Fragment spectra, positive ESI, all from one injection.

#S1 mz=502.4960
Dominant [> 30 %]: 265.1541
Best ion formula, uncertain: C34H64NO+. This ion alone may not settle the call. Eluted at 56.6 min.

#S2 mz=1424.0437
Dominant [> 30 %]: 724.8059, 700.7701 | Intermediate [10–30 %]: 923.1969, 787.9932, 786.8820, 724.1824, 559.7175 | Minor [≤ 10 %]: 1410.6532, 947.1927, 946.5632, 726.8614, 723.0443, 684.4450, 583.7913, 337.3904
Best ion formula, uncertain: C80H149N2O14P2+. This ion alone may not settle the call. Much of the strong signal is not assigned to this ion. Eluted at 56.7 min.

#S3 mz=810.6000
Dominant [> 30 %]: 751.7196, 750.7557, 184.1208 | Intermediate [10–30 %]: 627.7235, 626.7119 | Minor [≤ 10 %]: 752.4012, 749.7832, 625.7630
Best ion formula, uncertain: C46H85NO8P+. A better scan would help confirm this. Much of the strong signal is not assigned to this ion. Eluted at 56.8 min.

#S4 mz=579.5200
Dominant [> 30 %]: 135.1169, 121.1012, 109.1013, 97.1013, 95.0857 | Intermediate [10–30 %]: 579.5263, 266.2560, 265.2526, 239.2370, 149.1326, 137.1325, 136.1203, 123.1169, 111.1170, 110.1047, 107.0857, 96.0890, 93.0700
Fragments with one fitting formula: 149.1326 C11H17+, 137.1325 C10H17+, 135.1169 C10H15+, 123.1169 C9H15+, 121.1012 C9H13+, 111.1170 C8H15+, 109.1013 C8H13+, 107.0857 C8H11+, 97.1013 C7H13+, 95.0857 C7H11+, 93.0700 C7H9+. Eluted at 56.8 min.

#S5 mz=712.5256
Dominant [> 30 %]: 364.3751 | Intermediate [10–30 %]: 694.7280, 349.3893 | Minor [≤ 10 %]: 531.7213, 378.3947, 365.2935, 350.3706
The ion is C40H75NO7P+. A better scan would help confirm this. Much of the strong signal is not assigned to this ion. Eluted at 56.9 min.

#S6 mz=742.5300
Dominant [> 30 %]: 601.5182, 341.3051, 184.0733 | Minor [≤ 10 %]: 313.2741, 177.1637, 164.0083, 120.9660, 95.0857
Best ion formula, uncertain: C41H77NO8P+. Class: Glycerophospholipids. Estimated probability 0.82. Eluted at 56.9 min.
Assigned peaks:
  177.1637: C13H21+
  184.0733: C5H15NO4P+
  313.2741: C19H37O3+
  341.3051: C21H41O3+
  601.5182: C39H69O4+

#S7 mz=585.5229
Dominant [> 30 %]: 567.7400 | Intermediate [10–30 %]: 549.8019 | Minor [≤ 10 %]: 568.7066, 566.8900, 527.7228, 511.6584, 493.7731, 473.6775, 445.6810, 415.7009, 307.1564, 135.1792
The ion is C39H69O3+. This ion alone may not settle the call. Much of the strong signal is not assigned to this ion. Eluted at 56.9 min.

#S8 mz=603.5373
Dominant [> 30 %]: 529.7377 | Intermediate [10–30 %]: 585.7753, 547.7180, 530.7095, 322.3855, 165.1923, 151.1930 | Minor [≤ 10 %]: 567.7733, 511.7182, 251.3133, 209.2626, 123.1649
The ion is C39H71O4+. A better scan would help confirm this. Eluted at 57.0 min.

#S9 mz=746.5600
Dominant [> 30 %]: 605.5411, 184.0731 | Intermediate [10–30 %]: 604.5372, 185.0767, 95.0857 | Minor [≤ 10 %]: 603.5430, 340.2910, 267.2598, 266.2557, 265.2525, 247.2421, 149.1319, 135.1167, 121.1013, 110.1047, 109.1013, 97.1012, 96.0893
Precursor loses C2H8NO4P to 605.5411. Fragments with one fitting formula: 135.1167 C10H15+, 109.1013 C8H13+, 97.1012 C7H13+, 95.0857 C7H11+. Eluted at 57.1 min.

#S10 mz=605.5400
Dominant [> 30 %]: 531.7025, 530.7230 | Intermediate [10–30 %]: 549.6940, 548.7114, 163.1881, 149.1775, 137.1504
Best ion formula, uncertain: C39H71O4+. What was isolated is the M+2 isotope of that ion. Eluted at 57.2 min.

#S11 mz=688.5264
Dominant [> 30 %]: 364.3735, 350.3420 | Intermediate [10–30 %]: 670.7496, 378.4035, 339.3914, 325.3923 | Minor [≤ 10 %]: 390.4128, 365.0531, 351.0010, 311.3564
The ion is C38H75NO7P+. A better scan would help confirm this. Eluted at 57.2 min.

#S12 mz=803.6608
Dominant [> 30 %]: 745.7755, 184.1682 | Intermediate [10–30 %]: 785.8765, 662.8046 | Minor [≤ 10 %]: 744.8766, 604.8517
Best ion formula, uncertain: C45H92N2O7P+. A better scan would help confirm this. Eluted at 57.2 min.

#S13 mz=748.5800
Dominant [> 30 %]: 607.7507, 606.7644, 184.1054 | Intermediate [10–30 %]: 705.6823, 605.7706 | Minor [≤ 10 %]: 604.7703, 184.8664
Best ion formula, uncertain: C41H83NO8P+. A better scan would help confirm this. Much of the strong signal is not assigned to this ion. Eluted at 57.4 min.

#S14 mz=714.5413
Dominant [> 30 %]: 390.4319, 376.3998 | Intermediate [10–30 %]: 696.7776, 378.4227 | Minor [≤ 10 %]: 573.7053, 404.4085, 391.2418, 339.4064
The ion is C40H77NO7P+. A better scan would help confirm this. Much of the strong signal is not assigned to this ion. Eluted at 57.4 min.

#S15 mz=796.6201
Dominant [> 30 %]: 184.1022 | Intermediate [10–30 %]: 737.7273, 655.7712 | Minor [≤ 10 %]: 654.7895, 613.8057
Best ion formula, uncertain: C46H87NO7P+. Estimated probability 0.50. Eluted at 57.5 min.

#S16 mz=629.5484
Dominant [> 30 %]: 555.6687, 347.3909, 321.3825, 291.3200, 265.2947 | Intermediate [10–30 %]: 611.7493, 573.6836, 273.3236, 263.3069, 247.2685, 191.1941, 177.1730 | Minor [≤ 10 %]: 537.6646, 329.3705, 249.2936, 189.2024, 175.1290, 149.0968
The ion is C41H73O4+. A better scan would help confirm this. Eluted at 57.7 min.

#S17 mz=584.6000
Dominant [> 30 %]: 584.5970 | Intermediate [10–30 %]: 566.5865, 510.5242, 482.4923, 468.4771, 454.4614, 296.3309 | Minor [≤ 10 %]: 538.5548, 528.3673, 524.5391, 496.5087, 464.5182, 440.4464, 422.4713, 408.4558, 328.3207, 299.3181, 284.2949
Best ion formula, uncertain: C37H78NO3+. Estimated probability 0.64. Eluted at 57.7 min.
Assigned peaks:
  284.2949: C18H38NO+
  296.3309: C20H42N+
  328.3207: C20H42NO2+
  408.4558: C28H58N+
  422.4713: C29H60N+
  440.4464: C28H58NO2+
  454.4614: C29H60NO2+
  464.5182: C32H66N+
  468.4771: C30H62NO2+
  482.4923: C31H64NO2+
  496.5087: C32H66NO2+
  510.5242: C33H68NO2+
  524.5391: C34H70NO2+
  538.5548: C35H72NO2+
  566.5865: C37H76NO2+
  584.5970: precursor

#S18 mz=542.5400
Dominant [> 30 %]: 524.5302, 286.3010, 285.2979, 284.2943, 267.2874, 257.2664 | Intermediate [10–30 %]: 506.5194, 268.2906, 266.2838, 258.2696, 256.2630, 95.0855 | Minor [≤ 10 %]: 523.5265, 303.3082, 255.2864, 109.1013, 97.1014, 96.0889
Precursor loses H2O to 524.5302, 2 H2O to 506.5194. Fragments with one fitting formula: 109.1013 C8H13+, 97.1014 C7H13+, 95.0855 C7H11+. Eluted at 57.7 min.

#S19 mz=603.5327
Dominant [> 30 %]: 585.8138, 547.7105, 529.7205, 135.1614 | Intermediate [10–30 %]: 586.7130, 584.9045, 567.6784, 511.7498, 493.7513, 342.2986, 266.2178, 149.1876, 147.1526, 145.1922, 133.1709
The ion is C39H71O4+. A better scan would help confirm this. Eluted at 58.0 min.

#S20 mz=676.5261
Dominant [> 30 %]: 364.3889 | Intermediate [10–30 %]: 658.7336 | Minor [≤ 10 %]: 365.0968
Best ion formula, uncertain: C37H75NO7P+. A better scan would help confirm this. Much of the strong signal is not assigned to this ion. Eluted at 58.0 min.

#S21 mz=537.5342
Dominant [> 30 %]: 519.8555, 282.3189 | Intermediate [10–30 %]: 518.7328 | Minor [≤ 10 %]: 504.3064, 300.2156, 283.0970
The ion is C34H69N2O2+. A better scan would help confirm this. Much of the strong signal is not assigned to this ion. Eluted at 58.0 min.

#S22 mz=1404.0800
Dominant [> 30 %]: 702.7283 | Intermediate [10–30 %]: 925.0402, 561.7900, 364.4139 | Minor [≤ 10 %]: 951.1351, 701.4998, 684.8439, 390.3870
The ion is C78H153N2O14P2+. This ion alone may not settle the call. Much of the strong signal is not assigned to this ion. Eluted at 58.3 min.

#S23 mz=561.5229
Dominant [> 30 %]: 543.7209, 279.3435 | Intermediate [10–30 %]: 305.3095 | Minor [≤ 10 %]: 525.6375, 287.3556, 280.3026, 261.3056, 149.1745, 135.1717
Best ion formula, uncertain: C37H69O3+. A better scan would help confirm this. Much of the strong signal is not assigned to this ion. Eluted at 58.3 min.

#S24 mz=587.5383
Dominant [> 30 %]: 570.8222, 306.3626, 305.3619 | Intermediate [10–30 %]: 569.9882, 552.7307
Best ion formula, uncertain: C39H71O3+. A better scan would help confirm this. Much of the strong signal is not assigned to this ion. Eluted at 58.6 min.

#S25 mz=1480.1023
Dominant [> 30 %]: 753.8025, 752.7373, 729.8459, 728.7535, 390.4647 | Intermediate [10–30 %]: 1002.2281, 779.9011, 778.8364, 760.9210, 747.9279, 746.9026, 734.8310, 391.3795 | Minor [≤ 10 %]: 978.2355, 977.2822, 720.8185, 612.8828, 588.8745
Best ion formula, uncertain: C84H157N2O14P2+. This ion alone may not settle the call. Much of the strong signal is not assigned to this ion. Eluted at 58.6 min.

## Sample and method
Organism: Homo sapiens
Mass spectrometer: LTQ Orbitrap Velos
Time: 12 h
Material: primary human airway epithelial cells
Treatment: mock infection
Method: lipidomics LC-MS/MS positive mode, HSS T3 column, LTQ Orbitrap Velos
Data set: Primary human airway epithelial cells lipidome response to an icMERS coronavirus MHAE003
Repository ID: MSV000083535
